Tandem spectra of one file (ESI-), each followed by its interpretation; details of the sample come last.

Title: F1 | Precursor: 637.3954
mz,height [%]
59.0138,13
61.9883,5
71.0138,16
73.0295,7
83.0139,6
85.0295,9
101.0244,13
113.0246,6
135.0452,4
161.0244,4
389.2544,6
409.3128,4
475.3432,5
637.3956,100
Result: Ion formula probably C35H57O10-. Collision energy 27.5.
Annotated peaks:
- 59.0138 = C2H3O2-
- 71.0138 = C3H3O2-
- 73.0295 = C3H5O2-
- 83.0139 = C4H3O2-
- 85.0295 = C4H5O2-
- 101.0244 = C4H5O3-
- 113.0246 = C5H5O3-
- 135.0452 = C8H7O2-
- 161.0244 = C9H5O3-
- 389.2544 = C20H37O7-
- 409.3128 = C28H41O2-
- 475.3432 = C29H47O5-
- 637.3956 = C35H57O10- (precursor)

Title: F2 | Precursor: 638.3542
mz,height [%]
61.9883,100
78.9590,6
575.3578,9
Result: Tentative formulas, best first: C26H57NO14P- (90% of fragment height). Collision energy 27.5.

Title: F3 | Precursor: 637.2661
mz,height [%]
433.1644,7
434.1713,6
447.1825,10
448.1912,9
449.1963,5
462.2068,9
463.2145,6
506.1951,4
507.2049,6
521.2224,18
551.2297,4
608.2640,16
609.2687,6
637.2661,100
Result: Ion formula probably C36H37N4O7-. Collision energy 27.5.
Annotated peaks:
- 433.1644 = C24H23N3O5-•
- 506.1951 = C27H28N3O7-
- 507.2049 = C30H27N4O4-
- 521.2224 = C33H31NO5-•
- 551.2297 = C32H31N4O5- (loss of C4H6O2)
- 608.2640 = C35H36N4O6-•
- 637.2661 = C36H37N4O7- (precursor)

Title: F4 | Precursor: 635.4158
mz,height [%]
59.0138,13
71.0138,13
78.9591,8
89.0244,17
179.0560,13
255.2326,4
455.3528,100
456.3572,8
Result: Ion formula probably C36H59O9-. Collision energy 27.5.
Annotated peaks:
- 59.0138 = C2H3O2-
- 71.0138 = C3H3O2-
- 89.0244 = C3H5O3-
- 179.0560 = C6H11O6-
- 255.2326 = C16H31O2-
- 455.3528 = C30H47O3-

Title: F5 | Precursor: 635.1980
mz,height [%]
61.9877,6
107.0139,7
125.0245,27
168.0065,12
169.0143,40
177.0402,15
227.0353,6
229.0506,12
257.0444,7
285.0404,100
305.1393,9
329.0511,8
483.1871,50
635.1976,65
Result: Ion formula probably C30H35O15-. Collision energy 27.5.
Annotated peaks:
- 125.0245 = C6H5O3-
- 168.0065 = C7H4O5-•
- 169.0143 = C7H5O5-
- 177.0402 = C6H9O6-
- 227.0353 = C13H7O4-
- 229.0506 = C13H9O4-
- 285.0404 = C15H9O6-
- 305.1393 = C17H21O5-
- 329.0511 = C13H13O10-
- 483.1871 = C23H31O11-
- 635.1976 = C30H35O15- (precursor)

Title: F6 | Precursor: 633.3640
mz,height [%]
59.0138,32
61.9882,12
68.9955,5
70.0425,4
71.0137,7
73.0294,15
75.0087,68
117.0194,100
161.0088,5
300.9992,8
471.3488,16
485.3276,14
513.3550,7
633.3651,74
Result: Ion formula probably C35H53O10-. Collision energy 27.5.
Annotated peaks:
- 59.0138 = C2H3O2-
- 71.0137 = C3H3O2-
- 73.0294 = C3H5O2-
- 75.0087 = C2H3O3-
- 117.0194 = C4H5O4-
- 161.0088 = C5H5O6-
- 471.3488 = C30H47O4-
- 485.3276 = C30H45O5-
- 633.3651 = C35H53O10- (precursor)

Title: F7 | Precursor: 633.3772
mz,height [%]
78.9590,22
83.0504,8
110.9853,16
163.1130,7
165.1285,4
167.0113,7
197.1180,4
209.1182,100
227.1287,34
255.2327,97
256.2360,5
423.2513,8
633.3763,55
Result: Tentative formulas, best first: C32H58O10P- (88% of fragment height). The first would be C32H59O10P as [M-H]-. If C32H58O10P-: fragment formulas: 423.2513 C20H40O7P-, 255.2327 C16H31O2-, 227.1287 C12H19O4-, 209.1182 C12H17O3-, 197.1180 C11H17O3-, 167.0113 C4H8O5P-, 165.1285 C11H17O-, 163.1130 C11H15O-, 110.9853 CH4O4P-, 83.0504 C5H7O-, 78.9590 O3P-. Collision energy 27.5.

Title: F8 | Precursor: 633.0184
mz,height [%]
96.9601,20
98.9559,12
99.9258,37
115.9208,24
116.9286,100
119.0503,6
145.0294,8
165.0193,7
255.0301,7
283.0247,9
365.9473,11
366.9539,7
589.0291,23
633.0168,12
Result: Reads as inorganic or metal-containing ion. Collision energy 27.5.

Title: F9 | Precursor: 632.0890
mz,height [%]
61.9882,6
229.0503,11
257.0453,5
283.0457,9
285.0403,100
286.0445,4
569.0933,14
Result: Tentative formulas, best first: C27H27BrN3O10- (97% of fragment height). Collision energy 27.5.

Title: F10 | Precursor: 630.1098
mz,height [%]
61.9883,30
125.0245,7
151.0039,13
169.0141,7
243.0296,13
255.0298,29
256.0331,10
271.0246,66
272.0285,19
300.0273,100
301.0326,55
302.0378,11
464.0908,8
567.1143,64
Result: Small ions: 125.0245 C6H5O3-. Collision energy 27.5.

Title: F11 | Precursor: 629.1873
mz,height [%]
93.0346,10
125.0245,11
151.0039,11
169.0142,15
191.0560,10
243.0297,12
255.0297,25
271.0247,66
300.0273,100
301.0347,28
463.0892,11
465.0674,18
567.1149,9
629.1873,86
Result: [M-H]- of C31H34O14; a weak lead is Cypellogin A, CC(C)(O)C1CC=C(C(=O)OCC2OC(Oc3c(-c4ccc(O)c(O)c4)oc4cc(O)cc(O)c4c3=O)C(O)C(O)C2O)CC1 or something close to it. Likely class: Flavonoids. Collision energy 27.5.
Chance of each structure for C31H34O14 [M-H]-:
- Cypellogin A, CC(C)(O)C1CC=C(C(=O)OCC2OC(Oc3c(-c4ccc(O)c(O)c4)oc4cc(O)cc(O)c4c3=O)C(O)C(O)C2O)CC1 (61%)
- other (39%)
Annotated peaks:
- 93.0346 = C6H5O-
- 125.0245 = C6H5O3-
- 169.0142 = C7H5O5-
- 191.0560 = C7H11O6-
- 243.0297 = C13H7O5-
- 300.0273 = C15H8O7-•
- 463.0892 = C21H19O12-
- 465.0674 = C20H17O13-
- 567.1149 = C28H23O13- (loss of C3H10O)
- 629.1873 = C31H33O14- (precursor)

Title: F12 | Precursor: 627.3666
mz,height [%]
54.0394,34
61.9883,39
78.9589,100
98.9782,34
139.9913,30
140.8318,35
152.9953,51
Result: Ion formula probably C33H56O9P-. Much of the strong signal is not assigned to this ion. Collision energy 27.5.

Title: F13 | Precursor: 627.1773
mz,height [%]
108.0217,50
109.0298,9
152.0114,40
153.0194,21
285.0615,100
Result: Tentative formulas, best first: C24H35O19- (95% of fragment height); C37H27N2O8- (100% of fragment height). The first would be C24H36O19 as [M-H]-. If C24H35O19-: peaks explained: 285.0615 C12H13O8-, 153.0194 C7H5O4-, 109.0298 C6H5O2-. Collision energy 27.5.

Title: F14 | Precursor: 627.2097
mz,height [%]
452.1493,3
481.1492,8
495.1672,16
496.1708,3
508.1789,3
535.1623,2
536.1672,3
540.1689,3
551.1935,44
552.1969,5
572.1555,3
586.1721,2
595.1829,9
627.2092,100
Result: Neutral losses: CH4O to 595.1829, C5H8O4 to 495.1672. Collision energy 27.5.

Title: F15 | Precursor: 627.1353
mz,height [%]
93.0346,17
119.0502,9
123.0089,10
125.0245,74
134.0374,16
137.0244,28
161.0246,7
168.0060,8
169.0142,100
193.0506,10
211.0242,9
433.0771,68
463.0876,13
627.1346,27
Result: Likely formula C30H28O15 ([M-H]-, ion C30H27O15-). Collision energy 27.5.
Annotated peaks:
- 93.0346 = C6H5O-
- 119.0502 = C8H7O-
- 125.0245 = C6H5O3-
- 134.0374 = C8H6O2-•
- 137.0244 = C7H5O3-
- 161.0246 = C9H5O3-
- 169.0142 = C7H5O5-
- 193.0506 = C10H9O4-
- 211.0242 = C9H7O6-
- 433.0771 = C20H17O11-
- 463.0876 = C21H19O12-
- 627.1346 = C30H27O15- (precursor)

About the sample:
Organism listed for the study: Rosa multiflora
MS platform: Q Exactive
Study: Reference metabolome of Rosa multiflora, several tissues, redundant spectra removed
